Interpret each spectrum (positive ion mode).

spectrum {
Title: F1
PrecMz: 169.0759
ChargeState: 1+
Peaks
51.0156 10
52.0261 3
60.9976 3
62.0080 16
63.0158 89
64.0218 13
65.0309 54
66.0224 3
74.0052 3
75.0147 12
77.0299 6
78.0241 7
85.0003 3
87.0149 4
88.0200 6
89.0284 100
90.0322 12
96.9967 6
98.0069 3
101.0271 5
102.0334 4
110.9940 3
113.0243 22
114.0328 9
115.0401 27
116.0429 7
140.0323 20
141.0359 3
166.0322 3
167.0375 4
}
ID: Composition C11H9N2+; not identified further. This scan alone may not settle the call. Much of the strong signal is not assigned to this ion. RT 1.1 min.

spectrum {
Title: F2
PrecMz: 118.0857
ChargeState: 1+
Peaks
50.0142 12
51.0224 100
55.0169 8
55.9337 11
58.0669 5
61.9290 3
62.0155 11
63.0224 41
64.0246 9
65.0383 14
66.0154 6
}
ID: Ion formula probably C5H12NO2+. RT 1.5 min.
Peak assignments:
m/z 65.0383 C5H5+ (loss of 2 H2O + NH3)
m/z 55.0169 C3H3O+ (loss of C2H9NO)
m/z 51.0224 C4H3+ (loss of CH9NO2)

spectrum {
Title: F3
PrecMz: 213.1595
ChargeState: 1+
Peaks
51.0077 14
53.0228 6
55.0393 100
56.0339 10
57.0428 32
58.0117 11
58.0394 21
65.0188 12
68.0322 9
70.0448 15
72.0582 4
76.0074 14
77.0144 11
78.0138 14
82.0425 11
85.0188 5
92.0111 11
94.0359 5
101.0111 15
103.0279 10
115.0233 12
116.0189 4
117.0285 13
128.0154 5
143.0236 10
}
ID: Ion formula probably C11H21N2O2+. This scan alone may not settle the call. Much of the strong signal is not assigned to this ion. RT 1.3 min.

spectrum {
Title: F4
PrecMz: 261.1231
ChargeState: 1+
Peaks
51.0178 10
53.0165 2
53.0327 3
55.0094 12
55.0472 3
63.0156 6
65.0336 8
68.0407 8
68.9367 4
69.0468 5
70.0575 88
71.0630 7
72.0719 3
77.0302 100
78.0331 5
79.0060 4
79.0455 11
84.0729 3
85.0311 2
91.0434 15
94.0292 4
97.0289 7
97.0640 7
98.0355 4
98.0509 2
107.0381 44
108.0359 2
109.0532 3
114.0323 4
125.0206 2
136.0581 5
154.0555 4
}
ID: Ion formula probably C14H17N2O3+. This scan alone may not settle the call. Much of the strong signal is not assigned to this ion. RT 0.9 min.

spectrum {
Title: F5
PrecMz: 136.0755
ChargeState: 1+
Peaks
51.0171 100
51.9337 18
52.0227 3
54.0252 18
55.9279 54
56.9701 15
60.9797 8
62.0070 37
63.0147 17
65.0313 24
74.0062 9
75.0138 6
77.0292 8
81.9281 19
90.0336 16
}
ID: Ion formula probably C8H10NO+. Much of the strong signal is not assigned to this ion. RT 1.0 min.

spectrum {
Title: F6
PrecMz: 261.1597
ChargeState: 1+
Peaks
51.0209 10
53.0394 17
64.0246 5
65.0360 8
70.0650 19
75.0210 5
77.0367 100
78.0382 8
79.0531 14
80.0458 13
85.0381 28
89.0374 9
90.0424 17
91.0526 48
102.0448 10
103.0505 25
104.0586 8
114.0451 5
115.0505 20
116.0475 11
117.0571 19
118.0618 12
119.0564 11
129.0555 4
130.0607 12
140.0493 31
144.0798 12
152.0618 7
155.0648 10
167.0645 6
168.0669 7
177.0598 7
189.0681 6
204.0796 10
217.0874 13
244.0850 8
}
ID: C15H21N2O2+; most likely C15H20N2O2 as [M+H]+. No structure assigned. This scan alone may not settle the call. RT 1.5 min.
Peak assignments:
m/z 144.0798 C10H10N+ (loss of C5H11NO2)
m/z 140.0493 C10H6N+ (loss of C5H15NO2)
m/z 116.0475 C8H6N+ (loss of C7H15NO2)
m/z 115.0505 C4H7N2O2+ (loss of C11H14)
m/z 103.0505 C3H7N2O2+ (loss of C12H14)
m/z 91.0526 C7H7+ (loss of C8H14N2O2)
m/z 89.0374 C7H5+ (loss of C8H16N2O2)
m/z 85.0381 C3H5N2O+ (loss of C12H16O)
m/z 79.0531 C6H7+ (loss of C9H14N2O2)
m/z 77.0367 C6H5+ (loss of C9H16N2O2)
m/z 70.0650 C4H8N+ (loss of C11H13NO2)
m/z 53.0394 C4H5+

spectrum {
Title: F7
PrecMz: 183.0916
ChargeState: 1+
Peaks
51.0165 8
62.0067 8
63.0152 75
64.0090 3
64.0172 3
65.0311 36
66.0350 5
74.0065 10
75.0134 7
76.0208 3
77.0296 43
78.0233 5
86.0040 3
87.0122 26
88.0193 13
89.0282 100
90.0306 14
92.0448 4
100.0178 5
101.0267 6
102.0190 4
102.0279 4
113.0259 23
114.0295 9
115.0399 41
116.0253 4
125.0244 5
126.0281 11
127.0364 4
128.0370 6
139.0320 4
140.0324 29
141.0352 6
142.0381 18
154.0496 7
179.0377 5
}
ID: Ion formula probably C12H11N2+. This scan alone may not settle the call. Much of the strong signal is not assigned to this ion. RT 1.1 min.

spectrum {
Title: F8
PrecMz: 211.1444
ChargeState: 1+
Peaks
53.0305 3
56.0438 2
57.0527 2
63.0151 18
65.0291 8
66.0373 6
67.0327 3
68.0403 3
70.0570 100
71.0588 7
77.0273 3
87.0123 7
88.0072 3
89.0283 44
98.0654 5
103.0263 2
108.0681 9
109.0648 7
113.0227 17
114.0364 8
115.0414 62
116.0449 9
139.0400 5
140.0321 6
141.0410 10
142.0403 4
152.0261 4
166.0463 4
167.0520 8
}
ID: Ion formula probably C11H19N2O2+. This scan alone may not settle the call. Much of the strong signal is not assigned to this ion. RT 1.1 min.

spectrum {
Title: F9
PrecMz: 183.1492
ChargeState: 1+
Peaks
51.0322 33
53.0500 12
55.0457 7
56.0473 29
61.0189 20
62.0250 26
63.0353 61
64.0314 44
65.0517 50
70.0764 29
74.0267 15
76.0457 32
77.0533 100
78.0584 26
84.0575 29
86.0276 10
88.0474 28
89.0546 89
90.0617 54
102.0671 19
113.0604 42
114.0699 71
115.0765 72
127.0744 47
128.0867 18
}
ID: Ion formula probably C10H19N2O+. This scan alone may not settle the call. Much of the strong signal is not assigned to this ion. RT 1.2 min.

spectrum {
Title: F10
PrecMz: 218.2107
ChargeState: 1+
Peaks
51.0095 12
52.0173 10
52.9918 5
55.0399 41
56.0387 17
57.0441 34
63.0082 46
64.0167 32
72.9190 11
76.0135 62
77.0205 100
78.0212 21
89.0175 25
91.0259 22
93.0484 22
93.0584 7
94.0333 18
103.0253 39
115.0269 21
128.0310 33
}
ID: Ion formula probably C12H28NO2+. This scan alone may not settle the call. Much of the strong signal is not assigned to this ion. RT 1.3 min.

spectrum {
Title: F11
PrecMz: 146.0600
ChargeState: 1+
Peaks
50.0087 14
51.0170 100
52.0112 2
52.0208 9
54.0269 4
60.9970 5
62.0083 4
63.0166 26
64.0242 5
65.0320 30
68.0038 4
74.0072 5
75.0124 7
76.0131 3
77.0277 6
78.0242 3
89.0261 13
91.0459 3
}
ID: Composition C9H8NO+; not identified further. Much of the strong signal is not assigned to this ion. RT 1.0 min.

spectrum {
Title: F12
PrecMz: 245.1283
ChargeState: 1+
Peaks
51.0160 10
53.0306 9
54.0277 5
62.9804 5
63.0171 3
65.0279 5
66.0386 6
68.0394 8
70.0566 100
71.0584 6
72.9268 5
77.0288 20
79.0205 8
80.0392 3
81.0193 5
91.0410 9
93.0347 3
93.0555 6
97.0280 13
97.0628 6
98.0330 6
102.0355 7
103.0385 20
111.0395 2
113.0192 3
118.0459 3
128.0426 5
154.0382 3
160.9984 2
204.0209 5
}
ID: Ion formula probably C14H17N2O2+. This scan alone may not settle the call. Much of the strong signal is not assigned to this ion. RT 1.2 min.

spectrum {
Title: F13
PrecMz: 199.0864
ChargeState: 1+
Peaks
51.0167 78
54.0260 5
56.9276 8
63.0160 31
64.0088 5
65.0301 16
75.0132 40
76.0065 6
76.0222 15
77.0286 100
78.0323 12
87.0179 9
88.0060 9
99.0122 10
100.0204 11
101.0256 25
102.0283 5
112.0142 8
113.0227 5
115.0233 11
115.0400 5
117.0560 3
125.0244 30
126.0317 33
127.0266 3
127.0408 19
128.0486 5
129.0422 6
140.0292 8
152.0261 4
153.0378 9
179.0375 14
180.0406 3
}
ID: Composition C12H11N2O+; not identified further. This scan alone may not settle the call. Much of the strong signal is not assigned to this ion. RT 1.0 min.

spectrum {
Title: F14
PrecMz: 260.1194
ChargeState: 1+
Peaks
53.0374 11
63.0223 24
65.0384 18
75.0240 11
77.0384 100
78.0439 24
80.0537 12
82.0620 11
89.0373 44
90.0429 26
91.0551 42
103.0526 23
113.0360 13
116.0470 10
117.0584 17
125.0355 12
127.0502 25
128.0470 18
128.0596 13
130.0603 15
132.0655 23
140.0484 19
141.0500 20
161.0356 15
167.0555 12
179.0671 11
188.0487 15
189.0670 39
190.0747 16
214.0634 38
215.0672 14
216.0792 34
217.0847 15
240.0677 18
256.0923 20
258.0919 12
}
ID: Small ions: 77.0384 C6H5+. Formula: undetermined. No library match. RT 1.5 min.

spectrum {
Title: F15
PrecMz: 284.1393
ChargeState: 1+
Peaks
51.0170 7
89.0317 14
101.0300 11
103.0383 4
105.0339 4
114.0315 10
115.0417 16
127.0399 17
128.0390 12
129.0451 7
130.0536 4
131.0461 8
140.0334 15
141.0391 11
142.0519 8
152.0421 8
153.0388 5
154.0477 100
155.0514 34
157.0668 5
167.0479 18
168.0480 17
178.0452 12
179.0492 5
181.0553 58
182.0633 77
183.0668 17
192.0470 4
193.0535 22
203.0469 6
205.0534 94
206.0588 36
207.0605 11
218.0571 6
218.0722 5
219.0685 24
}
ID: Composition C16H18N3O2+; not identified further. This scan alone may not settle the call. Much of the strong signal is not assigned to this ion. RT 1.0 min.

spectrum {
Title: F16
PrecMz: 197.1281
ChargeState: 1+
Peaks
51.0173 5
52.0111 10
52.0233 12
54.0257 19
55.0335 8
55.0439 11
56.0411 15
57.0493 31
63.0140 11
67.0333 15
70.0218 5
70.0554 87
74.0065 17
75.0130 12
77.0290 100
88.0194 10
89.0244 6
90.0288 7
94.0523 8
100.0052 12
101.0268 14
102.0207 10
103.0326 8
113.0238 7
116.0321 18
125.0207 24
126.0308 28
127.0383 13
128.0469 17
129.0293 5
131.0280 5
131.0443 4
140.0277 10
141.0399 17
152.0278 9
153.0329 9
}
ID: Ion formula probably C10H17N2O2+. This scan alone may not settle the call. Much of the strong signal is not assigned to this ion. RT 1.0 min.

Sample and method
Source: Antarctic bacteria
Instrument: Agilent QTOF
Preparation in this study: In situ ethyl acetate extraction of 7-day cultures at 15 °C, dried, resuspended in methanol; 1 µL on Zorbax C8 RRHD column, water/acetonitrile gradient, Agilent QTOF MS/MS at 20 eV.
Medium: M2
Project: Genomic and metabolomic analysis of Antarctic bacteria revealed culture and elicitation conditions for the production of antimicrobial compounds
